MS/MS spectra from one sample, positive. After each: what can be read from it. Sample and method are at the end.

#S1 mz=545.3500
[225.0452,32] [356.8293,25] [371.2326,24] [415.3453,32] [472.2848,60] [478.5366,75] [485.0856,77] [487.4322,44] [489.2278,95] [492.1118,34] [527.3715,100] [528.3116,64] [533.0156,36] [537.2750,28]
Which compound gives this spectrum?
Tentative composition C31H50N2O4P+. Another ion of the same compound would help confirm this. Much of the strong signal is not assigned to this ion. Retention 6.2 min.

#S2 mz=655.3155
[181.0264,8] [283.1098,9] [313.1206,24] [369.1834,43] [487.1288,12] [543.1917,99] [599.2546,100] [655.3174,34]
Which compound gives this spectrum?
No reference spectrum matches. Candidate ion formulas, none certain: C33H53O9P2+, score 0.33; C38H49NaO6P+, score 0.09. Losses from the precursor: C4H8 to 599.2546. Retention 5.7 min.

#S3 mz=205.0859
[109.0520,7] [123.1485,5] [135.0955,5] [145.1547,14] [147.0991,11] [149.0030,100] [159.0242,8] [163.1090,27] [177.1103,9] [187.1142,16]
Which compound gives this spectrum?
Tentative composition C12H13O3+. A better scan would help confirm this. Much of the strong signal is not assigned to this ion. Retention 6.4 min.

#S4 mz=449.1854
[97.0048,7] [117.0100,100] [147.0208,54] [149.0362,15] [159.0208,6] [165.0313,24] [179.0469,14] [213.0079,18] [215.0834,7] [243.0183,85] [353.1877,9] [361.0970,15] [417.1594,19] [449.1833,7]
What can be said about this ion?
Tentative composition C20H35O7P2+. Retention 6.4 min.
Peak formulas, by exact mass: 97.0048: CH6O3P+; 147.0208: C5H8O3P+; 149.0362: C5H10O3P+; 159.0208: C6H8O3P+; 165.0313: C5H10O4P+; 179.0469: C6H12O4P+; 213.0079: C5H11O5P2+; 215.0834: C10H16O3P+; 243.0183: C6H13O6P2+; 353.1877: C19H30O4P+ (loss of CH5O3P); 361.0970: C15H23O6P2+ (loss of C5H12O); 417.1594: C19H31O6P2+ (loss of CH4O); 449.1833: precursor

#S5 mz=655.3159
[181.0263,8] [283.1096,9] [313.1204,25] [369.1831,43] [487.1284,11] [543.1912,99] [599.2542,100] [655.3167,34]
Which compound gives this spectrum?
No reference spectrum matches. Candidate ion formulas, none certain: C33H53O9P2+, score 0.32; C40H44N2NaO5+, score 0.26; C38H49NaO6P+, score 0.09. Losses from the precursor: C4H8 to 599.2542. Retention 5.4 min.

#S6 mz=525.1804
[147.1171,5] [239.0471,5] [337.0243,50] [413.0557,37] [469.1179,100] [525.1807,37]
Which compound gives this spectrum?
Tentative composition C25H35O8P2+. Retention 5.2 min.
Ranked candidates for C25H34O8P2 [M+H]+: CC(C)(C)c1ccc(OP2(=O)OCC3(COP(=O)(Oc4ccccc4)OC3)CO2)c(C(C)(C)C)c1 (in silico) 13%; not listed 87%
Peak formulas, by exact mass: 147.1171: C11H15+; 239.0471: C11H12O4P+; 337.0243: C11H15O8P2+; 413.0557: C17H19O8P2+; 469.1179: C21H27O8P2+ (loss of C4H8); 525.1807: precursor

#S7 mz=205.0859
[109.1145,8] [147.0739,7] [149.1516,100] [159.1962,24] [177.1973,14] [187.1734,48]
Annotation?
Tentative composition C12H13O3+. A better scan would help confirm this. Much of the strong signal is not assigned to this ion. Retention 5.4 min.

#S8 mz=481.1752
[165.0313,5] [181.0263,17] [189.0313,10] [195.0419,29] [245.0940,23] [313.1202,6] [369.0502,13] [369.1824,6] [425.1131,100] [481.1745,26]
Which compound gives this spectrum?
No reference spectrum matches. Candidate ion formulas, none certain: C20H35O9P2+, score 0.50; C25H31NaO6P+, score 0.19. Losses from the precursor: C4H8 to 425.1131. Retention 5.5 min.

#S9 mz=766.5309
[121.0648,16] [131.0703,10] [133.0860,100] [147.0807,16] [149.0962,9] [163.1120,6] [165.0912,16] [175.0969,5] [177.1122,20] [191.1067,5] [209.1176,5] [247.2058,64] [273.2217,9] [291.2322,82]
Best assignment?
[M+NH4]+ of C39H72O13; a weak lead is CCCCCCCCCc1ccc(OCCOCCOCCOCCOCCOCCOCCOCCOCCOCCOCCOCCO)cc1 or something close to it. Likely class: Phenol ethers. Retention 6.2 min.
Ranked candidates for C39H72O13 [M+NH4]+: CCCCCCCCCc1ccc(OCCOCCOCCOCCOCCOCCOCCOCCOCCOCCOCCOCCO)cc1 36%; CCC(C)CCC(CC)c1ccc(OCCOCCOCCOCCOCCOCCOCCOCCOCCOCCOCCOCCO)cc1 4%; CCCCCCC(C)(C)c1ccc(OCCOCCOCCOCCOCCOCCOCCOCCOCCOCCOCCOCCO)cc1 3%; not listed 57%
Peak formulas, by exact mass: 121.0648: C8H9O+; 131.0703: C6H11O3+; 133.0860: C6H13O3+; 147.0807: C10H11O+; 149.0962: C10H13O+; 163.1120: C11H15O+; 165.0912: C10H13O2+; 175.0969: C8H15O4+; 177.1122: C8H17O4+; 191.1067: C12H15O2+; 209.1176: C12H17O3+; 247.2058: C17H27O+; 273.2217: C19H29O+; 291.2322: C19H31O2+

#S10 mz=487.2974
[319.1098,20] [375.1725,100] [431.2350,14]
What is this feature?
[M+H]+ of C29H43O4P; best candidate, uncertain: CC(C)(C)c1cc2c(c(C(C)(C)C)c1)OP(=O)(O)Oc1c(cc(C(C)(C)C)cc1C(C)(C)C)C2. Retention 5.2 min.
Ranked candidates for C29H43O4P [M+H]+: CC(C)(C)c1cc2c(c(C(C)(C)C)c1)OP(=O)(O)Oc1c(cc(C(C)(C)C)cc1C(C)(C)C)C2 54%; CC(C)(C)c1ccc2c(C(C)(C)C)c1Cc1c(C(C)(C)C)ccc(c1C(C)(C)C)OP(=O)(O)O2 4%; COP1(=O)Oc2c(cc(C(C)(C)C)cc2C(C)(C)C)-c2cc(C(C)(C)C)cc(C(C)(C)C)c2O1 4%; CC(C)(C)c1cc2c(c(C(C)(C)C)c1)Cc1c(cc(C(C)(C)C)cc1C(C)(C)C)OP(=O)(O)O2 4%; not listed 34%
Peak formulas, by exact mass: 319.1098: C17H20O4P+; 375.1725: C21H28O4P+; 431.2350: C25H36O4P+ (loss of C4H8)

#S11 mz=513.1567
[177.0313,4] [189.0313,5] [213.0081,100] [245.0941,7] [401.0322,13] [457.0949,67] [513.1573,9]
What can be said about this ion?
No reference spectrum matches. Candidate ion formulas, none certain: C26H26N4NaO4S+, score 0.15. Losses from the precursor: C4H8 to 457.0949. Retention 5.3 min.

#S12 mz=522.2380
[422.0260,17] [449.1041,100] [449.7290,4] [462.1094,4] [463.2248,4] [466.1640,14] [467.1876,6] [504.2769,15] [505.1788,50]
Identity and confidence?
Tentative composition C32H32N3O4+. A better scan would help confirm this. Much of the strong signal is not assigned to this ion. Retention 5.1 min.

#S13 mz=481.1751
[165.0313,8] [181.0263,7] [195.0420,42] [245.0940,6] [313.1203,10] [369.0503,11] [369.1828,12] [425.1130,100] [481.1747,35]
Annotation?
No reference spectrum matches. Candidate ion formulas, none certain: C20H35O9P2+, score 0.50; C25H31NaO6P+, score 0.20. Losses from the precursor: C4H8 to 425.1130. Retention 5.0 min.

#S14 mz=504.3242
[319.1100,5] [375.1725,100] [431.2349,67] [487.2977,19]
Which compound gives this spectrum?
Tentative composition C29H47NO4P+. Retention 5.1 min.
Ranked candidates for C29H43O4P [M+NH4]+: CC(C)(C)c1cc2c(c(C(C)(C)C)c1)OP(=O)(O)Oc1c(cc(C(C)(C)C)cc1C(C)(C)C)C2 47%; not listed 53%
Peak formulas, by exact mass: 319.1100: C17H20O4P+; 375.1725: C21H28O4P+; 431.2349: C25H36O4P+ (loss of C4H11N); 487.2977: C29H44O4P+ (loss of NH3)

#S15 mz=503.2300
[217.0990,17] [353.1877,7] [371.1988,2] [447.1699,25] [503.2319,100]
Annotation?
Tentative composition C28H31N4O5+. A better scan would help confirm this. Retention 5.4 min.

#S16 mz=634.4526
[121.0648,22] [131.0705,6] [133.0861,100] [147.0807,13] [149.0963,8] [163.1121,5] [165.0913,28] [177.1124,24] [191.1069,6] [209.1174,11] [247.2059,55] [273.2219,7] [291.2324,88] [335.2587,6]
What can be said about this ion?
[M+NH4]+ of C33H60O10; best candidate, uncertain: Nonoxynol-9, CCCCCCCCCc1ccc(OCCOCCOCCOCCOCCOCCOCCOCCOCCO)cc1. Likely class: Phenol ethers. Retention 6.4 min.
Ranked candidates for C33H60O10 [M+NH4]+: Nonoxynol-9, CCCCCCCCCc1ccc(OCCOCCOCCOCCOCCOCCOCCOCCOCCO)cc1 52%; CCC(C)CCC(CC)c1ccc(OCCOCCOCCOCCOCCOCCOCCOCCOCCO)cc1 7%; CCC(C)CC(C)(CC)c1ccc(OCCOCCOCCOCCOCCOCCOCCOCCOCCO)cc1 6%; CCCCCCC(C)(C)c1ccc(OCCOCCOCCOCCOCCOCCOCCOCCOCCO)cc1 5%; not listed 30%
Peak formulas, by exact mass: 121.0648: C8H9O+; 131.0705: C6H11O3+; 133.0861: C6H13O3+; 147.0807: C10H11O+; 149.0963: C10H13O+; 163.1121: C11H15O+; 165.0913: C10H13O2+; 177.1124: C8H17O4+; 191.1069: C12H15O2+; 209.1174: C12H17O3+; 247.2059: C17H27O+; 273.2219: C19H29O+; 291.2324: C19H31O2+; 335.2587: C21H35O3+

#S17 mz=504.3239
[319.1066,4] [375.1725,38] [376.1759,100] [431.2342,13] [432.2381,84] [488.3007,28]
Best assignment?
Tentative composition C29H47NO4P+. A better scan would help confirm this. Retention 5.5 min.

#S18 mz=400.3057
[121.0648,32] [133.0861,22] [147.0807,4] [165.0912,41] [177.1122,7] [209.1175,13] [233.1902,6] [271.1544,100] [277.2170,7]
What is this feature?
[M+NH4]+ of C22H38O5; best candidate, uncertain: Triton X-45(n=4), CC(C)(C)CC(C)(C)c1ccc(OCCOCCOCCOCCO)cc1. Retention 6.2 min.
Ranked candidates for C22H38O5 [M+NH4]+: Triton X-45(n=4), CC(C)(C)CC(C)(C)c1ccc(OCCOCCOCCOCCO)cc1 62%; CCCCCC(C)(C)c1ccc(OCCOCCOCCOCCO)cc1 4%; not listed 34%
Peak formulas, by exact mass: 121.0648: C8H9O+; 147.0807: C10H11O+; 165.0912: C10H13O2+; 209.1175: C12H17O3+; 271.1544: C14H23O5+

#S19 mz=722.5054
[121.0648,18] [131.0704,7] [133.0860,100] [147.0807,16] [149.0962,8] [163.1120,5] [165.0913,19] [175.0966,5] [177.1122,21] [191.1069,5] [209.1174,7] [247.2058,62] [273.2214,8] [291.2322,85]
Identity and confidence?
[M+NH4]+ of C37H68O12; a weak lead is CCCCCCCCCc1ccc(OCCOCCOCCOCCOCCOCCOCCOCCOCCOCCOCCO)cc1 or something close to it. Likely class: Phenol ethers. Retention 6.3 min.
Ranked candidates for C37H68O12 [M+NH4]+: CCCCCCCCCc1ccc(OCCOCCOCCOCCOCCOCCOCCOCCOCCOCCOCCO)cc1 39%; CCCCCCC(C)(C)c1ccc(OCCOCCOCCOCCOCCOCCOCCOCCOCCOCCOCCO)cc1 5%; CCC(C)CCC(CC)c1ccc(OCCOCCOCCOCCOCCOCCOCCOCCOCCOCCOCCO)cc1 5%; CCCCCC(C)(CC)c1ccc(OCCOCCOCCOCCOCCOCCOCCOCCOCCOCCOCCO)cc1 4%; not listed 47%
Peak formulas, by exact mass: 121.0648: C8H9O+; 131.0704: C6H11O3+; 133.0860: C6H13O3+; 147.0807: C10H11O+; 149.0962: C10H13O+; 163.1120: C11H15O+; 165.0913: C10H13O2+; 175.0966: C8H15O4+; 177.1122: C8H17O4+; 191.1069: C12H15O2+; 209.1174: C12H17O3+; 247.2058: C17H27O+; 273.2214: C19H29O+; 291.2322: C19H31O2+

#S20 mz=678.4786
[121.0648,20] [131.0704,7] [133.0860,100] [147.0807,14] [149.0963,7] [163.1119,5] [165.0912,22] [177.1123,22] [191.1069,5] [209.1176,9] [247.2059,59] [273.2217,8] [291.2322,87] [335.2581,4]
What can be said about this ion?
[M+NH4]+ of C35H64O11; a weak lead is CCCCCCCCCc1ccc(OCCOCCOCCOCCOCCOCCOCCOCCOCCOCCO)cc1 or something close to it. Retention 6.3 min.
Ranked candidates for C35H64O11 [M+NH4]+: CCCCCCCCCc1ccc(OCCOCCOCCOCCOCCOCCOCCOCCOCCOCCO)cc1 34%; CC(C)CC(C)CC(C)c1ccc(OCCOCCOCCOCCOCCOCCOCCOCCOCCOCCO)cc1 6%; CCC(C)CCC(CC)c1ccc(OCCOCCOCCOCCOCCOCCOCCOCCOCCOCCO)cc1 6%; CCCCCCC(C)(C)c1ccc(OCCOCCOCCOCCOCCOCCOCCOCCOCCOCCO)cc1 4%; CC(C)CCCCCCc1ccc(OCCOCCOCCOCCOCCOCCOCCOCCOCCOCCO)cc1 3%; not listed 47%
Peak formulas, by exact mass: 121.0648: C8H9O+; 131.0704: C6H11O3+; 133.0860: C6H13O3+; 147.0807: C10H11O+; 149.0963: C10H13O+; 163.1119: C11H15O+; 165.0912: C10H13O2+; 177.1123: C8H17O4+; 191.1069: C12H15O2+; 209.1176: C12H17O3+; 247.2059: C17H27O+; 273.2217: C19H29O+; 291.2322: C19H31O2+; 335.2581: C21H35O3+

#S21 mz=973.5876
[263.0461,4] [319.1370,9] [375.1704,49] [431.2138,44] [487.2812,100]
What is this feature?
Tentative composition C58H87O8P2+. A better scan would help confirm this. Retention 6.0 min.

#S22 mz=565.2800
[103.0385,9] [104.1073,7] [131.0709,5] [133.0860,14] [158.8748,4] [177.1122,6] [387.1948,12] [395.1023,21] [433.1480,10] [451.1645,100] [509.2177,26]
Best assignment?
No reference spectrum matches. No confident formula. Losses from the precursor: C4H8 to 509.2177. Small ions: 133.0860 C6H13O3+, 131.0709 C6H11O3+, 104.1073 C5H14NO+, 103.0385 C4H7O3+. Retention 5.1 min.

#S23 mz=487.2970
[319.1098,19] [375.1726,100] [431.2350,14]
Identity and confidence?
[M+H]+ of C29H43O4P; best candidate, uncertain: CC(C)(C)c1cc2c(c(C(C)(C)C)c1)OP(=O)(O)Oc1c(cc(C(C)(C)C)cc1C(C)(C)C)C2. Likely class: Organic phosphoric acids and derivatives. Retention 5.8 min.
Ranked candidates for C29H43O4P [M+H]+: CC(C)(C)c1cc2c(c(C(C)(C)C)c1)OP(=O)(O)Oc1c(cc(C(C)(C)C)cc1C(C)(C)C)C2 54%; CC(C)(C)c1ccc2c(C(C)(C)C)c1Cc1c(C(C)(C)C)ccc(c1C(C)(C)C)OP(=O)(O)O2 4%; COP1(=O)Oc2c(cc(C(C)(C)C)cc2C(C)(C)C)-c2cc(C(C)(C)C)cc(C(C)(C)C)c2O1 4%; CC(C)(C)c1cc2c(c(C(C)(C)C)c1)Cc1c(cc(C(C)(C)C)cc1C(C)(C)C)OP(=O)(O)O2 4%; not listed 34%
Peak formulas, by exact mass: 319.1098: C17H20O4P+; 375.1726: C21H28O4P+; 431.2350: C25H36O4P+ (loss of C4H8)

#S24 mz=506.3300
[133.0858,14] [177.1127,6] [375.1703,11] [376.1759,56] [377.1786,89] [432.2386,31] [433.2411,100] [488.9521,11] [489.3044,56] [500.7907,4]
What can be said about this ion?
Tentative composition C29H47NO4P+. What was isolated is the M+2 isotope of that ion. Retention 5.8 min.

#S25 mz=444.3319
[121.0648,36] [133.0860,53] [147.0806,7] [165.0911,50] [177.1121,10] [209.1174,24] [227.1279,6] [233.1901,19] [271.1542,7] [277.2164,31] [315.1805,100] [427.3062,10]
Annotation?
Likely CC(C)(C)CC(C)(C)c1ccc(OCCOCCOCCOCCOCCO)cc1 (C24H42O6, [M+NH4]+). Likely class: Benzene and substituted derivatives. Retention 6.1 min.
Ranked candidates for C24H42O6 [M+NH4]+: CC(C)(C)CC(C)(C)c1ccc(OCCOCCOCCOCCOCCO)cc1 71%; CCCCCC(C)(C)c1ccc(OCCOCCOCCOCCOCCO)cc1 4%; not listed 25%
Peak formulas, by exact mass: 121.0648: C8H9O+; 147.0806: C10H11O+; 165.0911: C10H13O2+; 209.1174: C12H17O3+; 227.1279: C12H19O4+; 233.1901: C16H25O+; 271.1542: C14H23O5+; 315.1805: C16H27O6+; 427.3062: C24H43O6+ (loss of NH3)

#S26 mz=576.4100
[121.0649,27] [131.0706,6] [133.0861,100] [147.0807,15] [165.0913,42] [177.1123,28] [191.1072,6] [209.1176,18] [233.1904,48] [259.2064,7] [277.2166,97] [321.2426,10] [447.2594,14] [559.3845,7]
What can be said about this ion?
[M+NH4]+ of C30H54O9; best candidate, uncertain: Anapoe-X-114, CC(C)(C)CC(C)(C)c1ccc(OCCOCCOCCOCCOCCOCCOCCOCCO)cc1. Likely class: Benzene and substituted derivatives. Retention 5.8 min.
Ranked candidates for C30H54O9 [M+NH4]+: Anapoe-X-114, CC(C)(C)CC(C)(C)c1ccc(OCCOCCOCCOCCOCCOCCOCCOCCO)cc1 61%; not listed 39%
Peak formulas, by exact mass: 121.0649: C8H9O+; 131.0706: C6H11O3+; 133.0861: C6H13O3+; 147.0807: C10H11O+; 165.0913: C10H13O2+; 177.1123: C8H17O4+; 191.1072: C12H15O2+; 209.1176: C12H17O3+; 233.1904: C16H25O+; 259.2064: C18H27O+; 277.2166: C18H29O2+; 447.2594: C22H39O9+; 559.3845: C30H55O9+ (loss of NH3)

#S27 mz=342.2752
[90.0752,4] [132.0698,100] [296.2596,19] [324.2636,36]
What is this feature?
The ion is C18H36N3O3+. A better scan would help confirm this. Retention 6.1 min.

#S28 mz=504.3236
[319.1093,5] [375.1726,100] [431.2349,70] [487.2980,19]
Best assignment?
Tentative composition C29H47NO4P+. Retention 5.9 min.
Ranked candidates for C29H43O4P [M+NH4]+: CC(C)(C)c1cc2c(c(C(C)(C)C)c1)OP(=O)(O)Oc1c(cc(C(C)(C)C)cc1C(C)(C)C)C2 47%; not listed 53%
Peak formulas, by exact mass: 319.1093: C17H20O4P+; 375.1726: C21H28O4P+; 431.2349: C25H36O4P+ (loss of C4H11N); 487.2980: C29H44O4P+ (loss of NH3)

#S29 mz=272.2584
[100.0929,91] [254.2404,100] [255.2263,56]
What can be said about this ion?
The ion is C16H34NO2+. Retention 5.4 min.

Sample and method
Sample origin: Homo sapiens
MS platform: LTQ Velos ETD
Study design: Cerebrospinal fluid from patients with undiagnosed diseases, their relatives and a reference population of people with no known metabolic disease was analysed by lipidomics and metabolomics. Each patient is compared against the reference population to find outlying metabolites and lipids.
Run details: material: cerebrospinal fluid; clinical group: reference population, no known metabolic disease; method: LC-MS/MS lipidomics, positive mode
Study: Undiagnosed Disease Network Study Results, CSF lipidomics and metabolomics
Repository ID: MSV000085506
